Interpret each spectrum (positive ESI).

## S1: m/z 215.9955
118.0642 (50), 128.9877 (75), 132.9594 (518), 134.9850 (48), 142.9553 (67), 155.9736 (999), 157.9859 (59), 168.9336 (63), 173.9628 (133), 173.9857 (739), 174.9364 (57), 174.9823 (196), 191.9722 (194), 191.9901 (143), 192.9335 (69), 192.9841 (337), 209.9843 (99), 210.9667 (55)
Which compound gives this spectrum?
Likely inorganic or metal-containing ion. Confidence 0.80. Elutes at 2.9 min.

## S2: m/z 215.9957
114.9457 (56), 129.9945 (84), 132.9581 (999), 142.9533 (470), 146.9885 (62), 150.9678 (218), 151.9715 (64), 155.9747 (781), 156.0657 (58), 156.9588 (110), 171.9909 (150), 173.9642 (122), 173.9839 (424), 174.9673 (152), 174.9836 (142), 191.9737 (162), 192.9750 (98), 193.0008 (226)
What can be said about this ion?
Likely inorganic or metal-containing ion. Confidence 0.80. Elutes at 2.8 min.

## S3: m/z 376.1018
76.0405 (109), 136.0622 (999, C5H6N5+), 139.9220 (67), 141.0651 (70, C6H9N2O2+), 147.1092 (78), 177.0584 (84), 225.9403 (84), 230.0724 (67), 241.8843 (75), 243.1291 (84), 253.0904 (67), 280.9534 (67), 282.0238 (75, C5H9N5O7P+), 328.9498 (123), 330.8848 (75), 332.9216 (95), 335.1667 (109), 376.1019 (561, precursor)
Annotation?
Ion C12H19N5O7P+, likely [M+H]+ of C12H18N5O7P; structure open. Likely class: Purine nucleotides. This scan alone may not settle the call. Confidence 0.90. Elutes at 3.0 min.
Structure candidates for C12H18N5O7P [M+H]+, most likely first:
CCOP(=O)(O)OCC1OC(n2cnc3c(N)ncnc32)C(O)C1O (21%)
something else (79%)

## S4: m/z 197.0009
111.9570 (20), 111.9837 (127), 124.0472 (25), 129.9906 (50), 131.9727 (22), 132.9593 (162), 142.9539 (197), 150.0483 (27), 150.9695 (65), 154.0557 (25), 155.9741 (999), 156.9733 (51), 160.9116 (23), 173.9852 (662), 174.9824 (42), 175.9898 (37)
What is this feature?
Likely inorganic or metal-containing ion. Confidence 0.80. Elutes at 2.8 min.

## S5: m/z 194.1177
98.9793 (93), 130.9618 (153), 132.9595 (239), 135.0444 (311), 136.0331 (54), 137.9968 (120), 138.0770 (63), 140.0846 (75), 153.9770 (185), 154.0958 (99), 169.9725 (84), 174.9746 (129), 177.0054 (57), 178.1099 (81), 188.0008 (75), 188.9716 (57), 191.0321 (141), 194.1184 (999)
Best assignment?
Ion C11H16NO2+, likely [M+H]+ of C11H15NO2; structure open. Elutes at 2.9 min.

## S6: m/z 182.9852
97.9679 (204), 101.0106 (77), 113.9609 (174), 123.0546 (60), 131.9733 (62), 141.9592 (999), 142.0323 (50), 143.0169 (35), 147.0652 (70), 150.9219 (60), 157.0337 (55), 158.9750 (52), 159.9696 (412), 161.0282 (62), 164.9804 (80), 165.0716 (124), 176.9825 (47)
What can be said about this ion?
Likely inorganic or metal-containing ion. Confidence 0.80. Elutes at 2.9 min.

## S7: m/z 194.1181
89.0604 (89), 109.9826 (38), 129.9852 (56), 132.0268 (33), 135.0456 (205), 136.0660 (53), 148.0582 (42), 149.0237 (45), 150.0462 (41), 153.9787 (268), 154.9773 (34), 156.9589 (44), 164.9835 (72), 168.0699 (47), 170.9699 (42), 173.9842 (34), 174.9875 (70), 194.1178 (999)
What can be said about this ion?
Ion formula probably C11H16NO2+. This scan alone may not settle the call. Elutes at 3.0 min.

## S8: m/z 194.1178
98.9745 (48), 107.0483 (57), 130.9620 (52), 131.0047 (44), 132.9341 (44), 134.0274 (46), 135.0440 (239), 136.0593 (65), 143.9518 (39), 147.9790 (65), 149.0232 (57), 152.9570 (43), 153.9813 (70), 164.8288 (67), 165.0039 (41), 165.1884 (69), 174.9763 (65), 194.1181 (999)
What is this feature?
Ion formula probably C11H16NO2+. Elutes at 3.1 min.

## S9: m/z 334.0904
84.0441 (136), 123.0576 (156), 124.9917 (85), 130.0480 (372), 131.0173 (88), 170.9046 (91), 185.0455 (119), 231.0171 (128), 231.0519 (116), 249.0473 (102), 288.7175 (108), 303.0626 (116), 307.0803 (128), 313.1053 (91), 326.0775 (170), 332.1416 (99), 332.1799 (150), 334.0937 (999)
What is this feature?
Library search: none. No formula scored well. Neutral losses: HCN to 307.0803. By mass alone: 84.0441 C4H6NO+. Elutes at 3.1 min.

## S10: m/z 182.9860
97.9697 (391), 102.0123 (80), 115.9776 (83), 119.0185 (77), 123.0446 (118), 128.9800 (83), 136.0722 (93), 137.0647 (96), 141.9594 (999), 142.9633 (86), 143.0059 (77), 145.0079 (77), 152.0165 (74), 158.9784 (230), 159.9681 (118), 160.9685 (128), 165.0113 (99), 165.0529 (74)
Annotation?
Likely inorganic or metal-containing ion. This scan alone may not settle the call. Confidence 0.78. Elutes at 2.9 min.

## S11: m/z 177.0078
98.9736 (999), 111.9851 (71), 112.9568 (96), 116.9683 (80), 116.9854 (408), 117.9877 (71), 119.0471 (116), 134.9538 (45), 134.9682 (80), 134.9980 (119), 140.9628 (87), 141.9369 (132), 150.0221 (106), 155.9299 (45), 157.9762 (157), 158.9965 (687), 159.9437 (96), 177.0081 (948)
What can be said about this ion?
Likely inorganic or metal-containing ion. Confidence 0.80. Elutes at 2.8 min.

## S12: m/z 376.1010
86.0943 (68), 119.0347 (94), 130.0498 (65, C5H8NO3+), 133.0610 (99, C4H9N2O3+), 136.0600 (999, C4H10NO4+), 180.1129 (68, C9H14N3O+), 194.8636 (75), 201.1227 (68, C9H17N2O3+), 204.0550 (77), 214.9298 (65), 230.9628 (68), 266.9103 (65), 269.0560 (65), 282.9789 (65), 295.1837 (63), 312.0926 (68), 374.1498 (104), 376.1032 (244, precursor)
What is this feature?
Ion C12H19N5O7P+, likely [M+H]+ of C12H18N5O7P; structure open. This scan alone may not settle the call. Confidence 0.71. Elutes at 3.0 min.
Structure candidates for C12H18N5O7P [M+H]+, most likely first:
CCOP(=O)(O)OCC1OC(n2cnc3c(N)ncnc32)C(O)C1O (19%)
something else (81%)

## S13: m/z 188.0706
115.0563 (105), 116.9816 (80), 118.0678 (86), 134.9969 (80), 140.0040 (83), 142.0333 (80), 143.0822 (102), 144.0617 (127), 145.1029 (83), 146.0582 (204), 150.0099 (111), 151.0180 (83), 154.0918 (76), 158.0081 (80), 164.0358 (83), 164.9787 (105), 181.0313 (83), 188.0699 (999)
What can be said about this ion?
Ion formula C11H10NO2+; adduct and structure open. This scan alone may not settle the call. Elutes at 3.0 min.

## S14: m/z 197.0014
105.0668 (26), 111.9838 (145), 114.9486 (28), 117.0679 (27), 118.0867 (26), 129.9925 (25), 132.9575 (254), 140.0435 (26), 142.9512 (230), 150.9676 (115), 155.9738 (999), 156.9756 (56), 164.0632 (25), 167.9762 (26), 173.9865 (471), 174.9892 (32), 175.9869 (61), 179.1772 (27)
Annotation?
Likely inorganic or metal-containing ion. Confidence 0.80. Elutes at 2.8 min.

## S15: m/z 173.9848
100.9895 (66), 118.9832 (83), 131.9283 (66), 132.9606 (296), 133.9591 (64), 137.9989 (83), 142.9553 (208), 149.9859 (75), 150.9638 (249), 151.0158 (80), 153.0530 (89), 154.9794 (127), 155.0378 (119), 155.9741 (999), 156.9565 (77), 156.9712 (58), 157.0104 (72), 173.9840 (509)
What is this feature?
Likely inorganic or metal-containing ion. Confidence 0.80. Elutes at 3.1 min.

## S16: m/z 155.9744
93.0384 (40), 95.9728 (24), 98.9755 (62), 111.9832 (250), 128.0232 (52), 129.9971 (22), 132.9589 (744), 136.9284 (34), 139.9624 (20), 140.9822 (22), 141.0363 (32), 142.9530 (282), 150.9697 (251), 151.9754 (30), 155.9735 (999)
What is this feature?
Likely inorganic or metal-containing ion. Confidence 0.80. Elutes at 2.9 min.

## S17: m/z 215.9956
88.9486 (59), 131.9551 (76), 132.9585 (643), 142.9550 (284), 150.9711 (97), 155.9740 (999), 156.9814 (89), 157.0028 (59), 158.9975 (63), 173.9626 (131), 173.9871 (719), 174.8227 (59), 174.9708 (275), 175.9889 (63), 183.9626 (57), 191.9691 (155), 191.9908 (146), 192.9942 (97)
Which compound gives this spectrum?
Likely inorganic or metal-containing ion. Confidence 0.80. Elutes at 2.8 min.

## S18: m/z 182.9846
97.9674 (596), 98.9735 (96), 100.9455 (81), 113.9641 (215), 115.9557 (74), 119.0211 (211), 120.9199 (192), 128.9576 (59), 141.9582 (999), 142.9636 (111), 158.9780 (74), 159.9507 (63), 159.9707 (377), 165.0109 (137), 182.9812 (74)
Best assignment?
Likely inorganic or metal-containing ion. Confidence 0.80. Elutes at 2.9 min.

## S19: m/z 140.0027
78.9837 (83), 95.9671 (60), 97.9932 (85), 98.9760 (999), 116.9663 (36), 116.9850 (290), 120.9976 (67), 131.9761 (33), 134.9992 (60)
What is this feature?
Likely inorganic or metal-containing ion. Confidence 0.80. Elutes at 2.8 min.

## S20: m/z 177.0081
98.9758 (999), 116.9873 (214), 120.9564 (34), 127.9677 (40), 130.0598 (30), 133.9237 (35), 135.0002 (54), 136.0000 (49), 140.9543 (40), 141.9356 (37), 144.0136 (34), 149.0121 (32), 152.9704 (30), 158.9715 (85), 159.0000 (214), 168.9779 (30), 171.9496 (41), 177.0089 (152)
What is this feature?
Likely inorganic or metal-containing ion. Confidence 0.80. Elutes at 2.8 min.

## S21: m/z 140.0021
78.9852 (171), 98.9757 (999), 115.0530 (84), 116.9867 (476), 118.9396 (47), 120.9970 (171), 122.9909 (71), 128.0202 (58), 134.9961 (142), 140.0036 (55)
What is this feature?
Likely inorganic or metal-containing ion. Confidence 0.80. Elutes at 2.9 min.

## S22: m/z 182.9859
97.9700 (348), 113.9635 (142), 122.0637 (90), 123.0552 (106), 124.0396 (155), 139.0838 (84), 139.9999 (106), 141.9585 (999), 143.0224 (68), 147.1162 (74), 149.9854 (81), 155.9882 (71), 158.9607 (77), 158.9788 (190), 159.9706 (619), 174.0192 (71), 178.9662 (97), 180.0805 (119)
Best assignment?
Likely inorganic or metal-containing ion. This scan alone may not settle the call. Confidence 0.77. Elutes at 3.0 min.

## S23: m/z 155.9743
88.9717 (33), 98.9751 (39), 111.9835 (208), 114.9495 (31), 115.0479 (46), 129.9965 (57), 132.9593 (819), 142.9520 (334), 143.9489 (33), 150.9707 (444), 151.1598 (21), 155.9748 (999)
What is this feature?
Likely inorganic or metal-containing ion. Confidence 0.80. Elutes at 2.9 min.

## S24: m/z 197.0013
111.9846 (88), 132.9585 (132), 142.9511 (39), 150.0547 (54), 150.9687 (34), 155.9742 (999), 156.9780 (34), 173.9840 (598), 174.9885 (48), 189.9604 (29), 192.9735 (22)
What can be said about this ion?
Likely inorganic or metal-containing ion. Confidence 0.80. Elutes at 2.8 min.

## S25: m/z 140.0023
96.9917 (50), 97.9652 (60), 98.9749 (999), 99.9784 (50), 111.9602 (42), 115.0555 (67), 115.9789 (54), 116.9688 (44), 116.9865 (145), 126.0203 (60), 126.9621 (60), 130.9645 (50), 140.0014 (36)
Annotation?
Likely inorganic or metal-containing ion. Confidence 0.80. Elutes at 2.9 min.

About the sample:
Organism: Mus musculus
Instrument: Bruker impact HD (Q-TOF)
Study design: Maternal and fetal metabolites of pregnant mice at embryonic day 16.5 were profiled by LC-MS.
Sample: time: embryonic day 16.5
Title: Maternal and fetal metabolites GF/SPF E16.5 (mouse)
